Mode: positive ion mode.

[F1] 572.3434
120.079:16 126.052:10 169.132:31[C9H17N2O+] 195.111:10[C10H15N2O2+] 197.127:34[C10H17N2O2+] 217.132:36[C13H17N2O+] 245.127:32[C14H17N2O2+] 279.171:22 360.190:10[C19H26N3O4+] 376.224:37 377.231:9 473.278:100 474.280:31 572.346:15[precursor]
Call: [M+H]+ of C30H45N5O6; a weak lead is CC(C)CC(NC(=O)C(Cc1ccccc1)NC(=O)C1CCCN1C(=O)C1CCCN1C(=O)C(N)C(C)C)C(=O)O or something close to it. Likely class: Polypeptides. Elutes at 4.6 min.
Structure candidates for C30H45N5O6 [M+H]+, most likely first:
- 0.55 CC(C)CC(NC(=O)C(Cc1ccccc1)NC(=O)C1CCCN1C(=O)C1CCCN1C(=O)C(N)C(C)C)C(=O)O
- 0.05 CCC(C)C(NC(=O)C(Cc1ccccc1)NC(=O)C1CCCN1C(=O)C1CCCN1C(=O)C(N)C(C)C)C(=O)O (in silico)
- 0.40 none of these

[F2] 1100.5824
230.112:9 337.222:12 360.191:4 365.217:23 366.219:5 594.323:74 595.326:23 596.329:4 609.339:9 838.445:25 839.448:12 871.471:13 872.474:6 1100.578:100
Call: Ion formula C55H78N11O13+; adduct and structure open. Likely class: Carboxylic acids and derivatives. Elutes at 4.6 min.

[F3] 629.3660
127.084:20 155.079:60 183.148:100[C10H19N2O+] 211.142:72[C11H19N2O2+] 217.133:32[C13H17N2O+] 229.154:45[C11H21N2O3+] 231.168:21[C11H23N2O3+] 245.127:22[C14H17N2O2+] 284.136:26 302.147:14 328.221:93[C16H30N3O4+] 329.224:17 399.202:17[C21H27N4O4+] 629.364:17[precursor]
Call: [M+H]+ of C32H48N6O7; a weak lead is CCC(C)C(NC(=O)C1CCCN1C(=O)C(Cc1ccccc1)NC(=O)C1CCCN1C(=O)CN)C(=O)NC(C(=O)O)C(C)C or something close to it. Likely class: Polypeptides. Elutes at 4.7 min.
Structure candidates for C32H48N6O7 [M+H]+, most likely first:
- 0.42 CCC(C)C(NC(=O)C1CCCN1C(=O)C(Cc1ccccc1)NC(=O)C1CCCN1C(=O)CN)C(=O)NC(C(=O)O)C(C)C
- 0.07 CC(C)CC(NC(=O)C1CCCN1C(=O)C(Cc1ccccc1)NC(=O)C1CCCN1C(=O)CN)C(=O)NC(C(=O)O)C(C)C (in silico)
- 0.51 none of these

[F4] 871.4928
213.158:9[C11H21N2O2+] 217.132:13[C13H17N2O+] 227.102:20 245.128:14[C14H17N2O2+] 316.164:7[C17H22N3O3+] 344.180:100 345.184:14 491.245:7 528.317:11 588.301:52 589.304:18 659.341:16 660.342:7 871.492:33[precursor]
Call: C43H67N8O11+; most likely C43H66N8O11 as [M+H]+. No structure assigned. Elutes at 4.8 min.

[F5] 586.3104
136.073:65 183.148:88[C10H19N2O+] 212.100:53[C9H14N3O3+] 217.131:62[C13H17N2O+] 229.154:49[C11H21N2O3+] 230.111:48[C9H16N3O4+] 235.143:41[C13H19N2O2+] 245.128:40[C14H17N2O2+] 263.139:44[C14H19N2O3+] 284.124:57 301.149:68 302.145:46 337.222:100 365.216:59
Call: Ion formula probably C26H44N5O10+. The call may need more than this one scan. Elutes at 4.8 min.

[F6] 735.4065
116.069:12 136.073:21 185.163:16[C10H21N2O+] 213.122:55[C10H17N2O3+] 213.159:29[C11H21N2O2+] 217.132:71[C13H17N2O+] 245.127:100[C14H17N2O2+] 246.130:18 261.122:21[C14H17N2O3+] 263.137:23[C14H19N2O3+] 360.190:80[C19H26N3O4+] 361.194:17 408.191:16 523.254:28[C28H35N4O6+]
Call: [M+H]+ of C39H54N6O8; a weak lead is CC(C)CC(N)C(=O)NC(C(=O)NC(Cc1ccc(O)cc1)C(=O)N1CCCC1C(=O)NC(Cc1ccccc1)C(=O)N1CCCC1C(=O)O)C(C)C or something close to it. Likely class: Polypeptides. Elutes at 4.8 min.
Structure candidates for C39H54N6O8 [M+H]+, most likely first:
- 0.38 CC(C)CC(N)C(=O)NC(C(=O)NC(Cc1ccc(O)cc1)C(=O)N1CCCC1C(=O)NC(Cc1ccccc1)C(=O)N1CCCC1C(=O)O)C(C)C
- 0.03 CCC(C)C(NC(=O)C(N)C(C)C)C(=O)NC(Cc1ccc(O)cc1)C(=O)N1CCCC1C(=O)NC(Cc1ccccc1)C(=O)N1CCCC1C(=O)O (in silico)
- 0.59 none of these

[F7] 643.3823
155.080:63[C7H11N2O2+] 183.147:100 184.150:20 211.140:69[C6H19N4O4+] 217.132:27[C13H17N2O+] 229.151:36 230.112:23[C9H16N3O4+] 244.126:37 245.126:28[C14H17N2O2+] 284.136:22 301.155:18 342.237:81[C17H32N3O4+] 343.240:20 365.216:22[C18H29N4O4+]
Call: [M+H]+ of C33H50N6O7; a weak lead is CCC(C)C(NC(=O)C1CCCN1C(=O)C(Cc1ccccc1)NC(=O)C1CCCN1C(=O)CN)C(=O)NC(CC(C)C)C(=O)O or something close to it. Likely class: Polypeptides. Elutes at 5.0 min.
Structure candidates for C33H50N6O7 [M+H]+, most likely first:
- 0.09 CCC(C)C(NC(=O)C(NC(=O)C1CCCN1C(=O)C(Cc1ccccc1)NC(=O)C1CCCN1C(=O)CN)C(C)CC)C(=O)O
- 0.03 CCC(C)C(NC(=O)C1CCCN1C(=O)C(Cc1ccccc1)NC(=O)C1CCCN1C(=O)CN)C(=O)NC(CC(C)C)C(=O)O
- 0.88 none of these

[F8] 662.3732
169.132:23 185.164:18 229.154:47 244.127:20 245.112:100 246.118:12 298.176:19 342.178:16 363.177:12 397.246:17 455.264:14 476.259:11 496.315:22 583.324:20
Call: Not annotated. Elutes at 5.2 min.

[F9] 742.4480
155.079:43 183.147:100 211.141:96 229.152:30 231.169:47[C11H23N2O3+] 245.123:26[C9H17N4O4+] 302.149:36[C16H20N3O3+] 324.226:52[C17H30N3O3+] 399.200:37 441.304:100 484.286:32 512.281:39 625.371:39 742.445:74[precursor]
Call: [M+H]+ of C38H59N7O8; a weak lead is CCC(C)C(NC(=O)C(NC(=O)C1CCCN1C(=O)C(Cc1ccccc1)NC(=O)C1CCCN1C(=O)CN)C(C)CC)C(=O)NC(C(=O)O)C(C)C or something close to it. Elutes at 5.2 min.
Structure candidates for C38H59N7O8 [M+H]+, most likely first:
- 0.42 CCC(C)C(NC(=O)C(NC(=O)C1CCCN1C(=O)C(Cc1ccccc1)NC(=O)C1CCCN1C(=O)CN)C(C)CC)C(=O)NC(C(=O)O)C(C)C
- 0.12 CCC(C)C(NC(=O)C1CCCN1C(=O)C(Cc1ccccc1)NC(=O)C1CCCN1C(=O)CN)C(=O)NC(CC(C)C)C(=O)NC(C(=O)O)C(C)C
- 0.46 none of these

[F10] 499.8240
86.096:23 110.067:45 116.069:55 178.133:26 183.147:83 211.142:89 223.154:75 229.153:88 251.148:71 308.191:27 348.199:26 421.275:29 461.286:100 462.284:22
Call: Low-mass fragments fit 116.069 C5H10NO2+, 86.096 C5H12N+. Commonly read as 86.096 (leucine or isoleucine immonium), though other structures fit. Elutes at 5.2 min.

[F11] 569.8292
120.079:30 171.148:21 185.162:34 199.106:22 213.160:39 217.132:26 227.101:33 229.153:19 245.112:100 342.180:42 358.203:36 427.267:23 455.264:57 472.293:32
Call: Not annotated. Elutes at 5.2 min.

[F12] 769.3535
197.128:2 199.141:3[C8H20N2NaO2+] 229.153:2 230.112:2 233.127:2 245.124:2 376.222:3 398.170:2 473.275:27 474.279:7 626.294:2 672.304:6[C36H42N5O8+ (loss of C3H8NNaO)] 673.310:2 769.354:100[precursor]
Call: C39H50N6NaO9+; most likely C39H50N6O9 as [M+Na]+. No structure assigned. Another ion of the same compound would help confirm this. Elutes at 5.3 min.

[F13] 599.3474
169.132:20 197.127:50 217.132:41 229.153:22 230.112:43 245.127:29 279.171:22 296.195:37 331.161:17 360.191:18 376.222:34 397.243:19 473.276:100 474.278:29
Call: Unassigned. Elutes at 5.3 min.

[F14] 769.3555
183.148:7[C10H19N2O+] 199.143:11[C10H19N2O2+] 217.133:7[C13H17N2O+] 229.154:15 230.109:10 245.127:8 326.207:5 376.223:10 473.275:88 474.281:24 626.289:5 672.298:9 673.306:5 769.353:100[precursor]
Call: Ion formula probably C39H50N6NaO9+. Another ion of the same compound would help confirm this. Elutes at 5.3 min.

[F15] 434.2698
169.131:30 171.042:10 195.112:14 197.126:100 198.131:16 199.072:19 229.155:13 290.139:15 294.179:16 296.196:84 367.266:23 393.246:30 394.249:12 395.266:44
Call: Unassigned. Elutes at 5.4 min.

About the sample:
Organism or sample type: Staphylococcus aureus
Acquired on: impact
Strain: LAC
Medium: CA-MHB
Method: positive polarity, MS2
Time: 3.0 h
Study: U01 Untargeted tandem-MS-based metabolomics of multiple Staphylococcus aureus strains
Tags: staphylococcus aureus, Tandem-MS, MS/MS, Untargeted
